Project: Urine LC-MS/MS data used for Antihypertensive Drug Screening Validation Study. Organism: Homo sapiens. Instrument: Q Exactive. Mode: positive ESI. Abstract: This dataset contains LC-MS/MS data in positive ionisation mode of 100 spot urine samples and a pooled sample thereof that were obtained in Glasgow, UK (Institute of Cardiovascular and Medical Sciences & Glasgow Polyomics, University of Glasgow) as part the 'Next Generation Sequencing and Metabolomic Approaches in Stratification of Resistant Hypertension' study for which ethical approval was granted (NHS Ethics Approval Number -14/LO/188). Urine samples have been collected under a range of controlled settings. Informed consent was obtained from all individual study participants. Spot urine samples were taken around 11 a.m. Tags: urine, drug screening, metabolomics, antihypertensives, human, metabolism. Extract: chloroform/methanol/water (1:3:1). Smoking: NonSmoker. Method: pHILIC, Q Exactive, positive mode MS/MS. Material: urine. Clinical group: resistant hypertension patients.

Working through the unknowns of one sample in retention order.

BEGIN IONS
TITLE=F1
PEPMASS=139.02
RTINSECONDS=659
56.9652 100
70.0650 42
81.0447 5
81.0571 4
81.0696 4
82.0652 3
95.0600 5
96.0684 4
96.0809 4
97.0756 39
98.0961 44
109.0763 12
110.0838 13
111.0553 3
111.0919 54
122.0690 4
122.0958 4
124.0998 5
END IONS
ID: No confident match or formula.

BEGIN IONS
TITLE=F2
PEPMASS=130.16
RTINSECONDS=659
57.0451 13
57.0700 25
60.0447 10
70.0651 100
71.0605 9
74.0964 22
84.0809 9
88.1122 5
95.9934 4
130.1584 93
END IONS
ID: Fragments with one fitting formula: 74.0964 C4H12N+, 57.0700 C4H9+.

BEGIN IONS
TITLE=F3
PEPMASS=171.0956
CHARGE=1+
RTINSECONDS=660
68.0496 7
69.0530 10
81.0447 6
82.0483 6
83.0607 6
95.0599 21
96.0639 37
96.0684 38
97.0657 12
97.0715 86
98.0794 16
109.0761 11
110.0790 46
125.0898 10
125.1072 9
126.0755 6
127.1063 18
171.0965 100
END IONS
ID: Ion formula C7H12N3O2+; adduct and structure open. What was isolated is the M+1 isotope of that ion.

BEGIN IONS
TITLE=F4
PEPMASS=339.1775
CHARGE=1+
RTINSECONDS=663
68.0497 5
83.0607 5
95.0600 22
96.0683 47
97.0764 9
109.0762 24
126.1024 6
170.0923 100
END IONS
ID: Possibly a dimer of the ion at 170.0923. Fragments with one fitting formula: 170.0923 C7H12N3O2+, 126.1024 C6H12N3+, 109.0762 C6H9N2+, 97.0764 C5H9N2+, 95.0600 C5H7N2+, 68.0497 C4H6N+.

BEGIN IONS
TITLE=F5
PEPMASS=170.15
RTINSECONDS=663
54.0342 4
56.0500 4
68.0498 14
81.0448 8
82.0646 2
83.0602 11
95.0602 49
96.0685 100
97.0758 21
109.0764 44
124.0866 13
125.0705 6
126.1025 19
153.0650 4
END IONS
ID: No annotation.

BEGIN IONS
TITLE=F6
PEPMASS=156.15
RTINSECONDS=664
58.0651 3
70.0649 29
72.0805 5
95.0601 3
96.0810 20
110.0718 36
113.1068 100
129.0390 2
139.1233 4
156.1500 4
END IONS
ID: Fragments with one fitting formula: 96.0810 C6H10N+, 70.0649 C4H8N+. Possible markers: 70.0649 (proline immonium).

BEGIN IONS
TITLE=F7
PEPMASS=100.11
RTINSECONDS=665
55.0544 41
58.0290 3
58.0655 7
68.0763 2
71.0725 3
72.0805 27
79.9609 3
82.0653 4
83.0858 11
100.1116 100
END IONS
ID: Fragments with one fitting formula: 72.0805 C4H10N+.

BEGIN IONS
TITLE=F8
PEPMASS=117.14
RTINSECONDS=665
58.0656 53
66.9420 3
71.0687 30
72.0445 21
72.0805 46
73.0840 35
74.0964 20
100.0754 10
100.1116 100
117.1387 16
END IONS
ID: Fragments with one fitting formula: 74.0964 C4H12N+, 72.0805 C4H10N+.

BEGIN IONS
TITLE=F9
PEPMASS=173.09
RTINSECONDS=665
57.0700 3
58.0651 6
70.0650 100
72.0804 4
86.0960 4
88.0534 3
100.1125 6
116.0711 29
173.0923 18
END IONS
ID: Fragments with one fitting formula: 70.0650 C4H8N+, 58.0651 C3H8N+. Possible markers: 70.0650 (proline immonium).

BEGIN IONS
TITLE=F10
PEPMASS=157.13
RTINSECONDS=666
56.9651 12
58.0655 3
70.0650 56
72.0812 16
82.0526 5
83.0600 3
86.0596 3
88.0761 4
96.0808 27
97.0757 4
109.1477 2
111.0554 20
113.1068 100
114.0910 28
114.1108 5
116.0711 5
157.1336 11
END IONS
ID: Not annotated.

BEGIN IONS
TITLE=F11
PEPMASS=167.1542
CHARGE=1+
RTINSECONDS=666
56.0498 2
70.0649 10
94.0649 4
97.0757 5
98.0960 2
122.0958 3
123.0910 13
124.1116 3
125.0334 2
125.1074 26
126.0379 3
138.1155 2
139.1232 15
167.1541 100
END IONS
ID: Fragments with one fitting formula: 139.1232 C8H15N2+, 125.1074 C7H13N2+, 98.0960 C6H12N+, 97.0757 C5H9N2+, 94.0649 C6H8N+, 70.0649 C4H8N+, 56.0498 C3H6N+. Possible markers: 70.0649 (proline immonium).

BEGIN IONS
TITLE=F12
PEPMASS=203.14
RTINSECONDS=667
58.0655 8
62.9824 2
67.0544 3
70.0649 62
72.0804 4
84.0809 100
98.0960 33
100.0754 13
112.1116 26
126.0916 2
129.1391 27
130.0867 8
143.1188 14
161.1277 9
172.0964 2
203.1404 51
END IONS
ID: Fragments with one fitting formula: 130.0867 C6H12NO2+, 129.1391 C7H17N2+, 100.0754 C5H10NO+, 98.0960 C6H12N+, 84.0809 C5H10N+, 70.0649 C4H8N+, 58.0655 C3H8N+. Possible markers: 84.0809 (lysine or pipecolate immonium), 70.0649 (proline immonium).

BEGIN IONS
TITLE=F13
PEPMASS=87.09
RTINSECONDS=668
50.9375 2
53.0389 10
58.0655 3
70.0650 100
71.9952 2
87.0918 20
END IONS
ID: Fragments with one fitting formula: 70.0650 C4H8N+. Possible markers: 70.0650 (proline immonium).

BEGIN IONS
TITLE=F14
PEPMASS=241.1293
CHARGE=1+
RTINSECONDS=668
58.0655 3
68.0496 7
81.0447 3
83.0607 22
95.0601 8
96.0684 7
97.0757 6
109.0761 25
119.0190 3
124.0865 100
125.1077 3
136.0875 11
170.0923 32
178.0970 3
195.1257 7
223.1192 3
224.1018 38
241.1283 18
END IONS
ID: Fragments with one fitting formula: 170.0923 C7H12N3O2+, 124.0865 C6H10N3+, 109.0761 C6H9N2+, 97.0757 C5H9N2+, 95.0601 C5H7N2+, 83.0607 C4H7N2+, 68.0496 C4H6N+.

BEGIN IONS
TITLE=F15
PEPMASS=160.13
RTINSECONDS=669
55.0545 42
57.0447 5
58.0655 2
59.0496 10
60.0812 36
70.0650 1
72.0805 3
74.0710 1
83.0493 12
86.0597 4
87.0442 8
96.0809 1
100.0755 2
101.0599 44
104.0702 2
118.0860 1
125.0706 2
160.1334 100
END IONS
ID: Fragments with one fitting formula: 86.0597 C4H8NO+.

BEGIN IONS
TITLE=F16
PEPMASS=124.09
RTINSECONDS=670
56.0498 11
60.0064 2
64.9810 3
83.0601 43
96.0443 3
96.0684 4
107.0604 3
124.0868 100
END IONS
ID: No annotation.

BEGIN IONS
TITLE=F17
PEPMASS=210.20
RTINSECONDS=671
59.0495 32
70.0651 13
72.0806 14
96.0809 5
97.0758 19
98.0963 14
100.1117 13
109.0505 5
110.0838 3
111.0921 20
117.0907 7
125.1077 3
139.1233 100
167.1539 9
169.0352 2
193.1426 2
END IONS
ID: Unknown.

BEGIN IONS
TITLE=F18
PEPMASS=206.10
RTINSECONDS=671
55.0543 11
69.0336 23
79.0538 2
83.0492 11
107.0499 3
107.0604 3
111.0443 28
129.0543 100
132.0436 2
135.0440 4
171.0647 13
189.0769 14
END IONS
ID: Fragments with one fitting formula: 129.0543 C6H9O3+, 55.0543 C4H7+.

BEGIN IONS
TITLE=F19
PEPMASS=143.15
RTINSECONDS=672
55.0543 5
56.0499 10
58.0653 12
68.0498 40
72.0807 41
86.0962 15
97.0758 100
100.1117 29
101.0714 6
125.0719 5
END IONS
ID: Unassigned.

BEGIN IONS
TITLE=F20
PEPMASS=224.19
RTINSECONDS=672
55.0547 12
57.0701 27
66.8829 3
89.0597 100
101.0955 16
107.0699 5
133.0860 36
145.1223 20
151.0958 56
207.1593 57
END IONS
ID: Not annotated.

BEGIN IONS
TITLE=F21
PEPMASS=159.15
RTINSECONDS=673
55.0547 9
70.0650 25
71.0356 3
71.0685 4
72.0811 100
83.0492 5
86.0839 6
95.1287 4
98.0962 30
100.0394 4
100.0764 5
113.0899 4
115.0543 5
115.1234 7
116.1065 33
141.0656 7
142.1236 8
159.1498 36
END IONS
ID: Fragments with one fitting formula: 115.1234 C6H15N2+, 98.0962 C6H12N+, 72.0811 C4H10N+, 70.0650 C4H8N+, 55.0547 C4H7+. Possible markers: 70.0650 (proline immonium).

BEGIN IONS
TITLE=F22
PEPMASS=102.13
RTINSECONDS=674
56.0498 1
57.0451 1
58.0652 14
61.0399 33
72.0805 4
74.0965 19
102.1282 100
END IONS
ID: Not annotated.

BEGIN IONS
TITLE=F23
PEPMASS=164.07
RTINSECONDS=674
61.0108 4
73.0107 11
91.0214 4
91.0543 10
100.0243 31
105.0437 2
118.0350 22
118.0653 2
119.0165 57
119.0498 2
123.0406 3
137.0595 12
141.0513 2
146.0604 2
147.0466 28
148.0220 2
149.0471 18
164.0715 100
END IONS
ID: Fragments with one fitting formula: 91.0543 C7H7+. Possible markers: 91.0543 (benzyl or tropylium).

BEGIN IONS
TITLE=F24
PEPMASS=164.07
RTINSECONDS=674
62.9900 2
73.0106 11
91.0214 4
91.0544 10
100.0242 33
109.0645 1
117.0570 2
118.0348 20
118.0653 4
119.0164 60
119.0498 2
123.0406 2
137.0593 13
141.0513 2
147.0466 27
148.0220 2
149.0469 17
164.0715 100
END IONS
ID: Fragments with one fitting formula: 118.0653 C8H8N+, 91.0544 C7H7+. Possible markers: 91.0544 (benzyl or tropylium).

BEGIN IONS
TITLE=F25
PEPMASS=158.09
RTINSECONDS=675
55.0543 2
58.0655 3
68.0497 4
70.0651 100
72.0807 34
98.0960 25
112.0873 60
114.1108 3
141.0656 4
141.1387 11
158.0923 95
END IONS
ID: No confident match or formula.
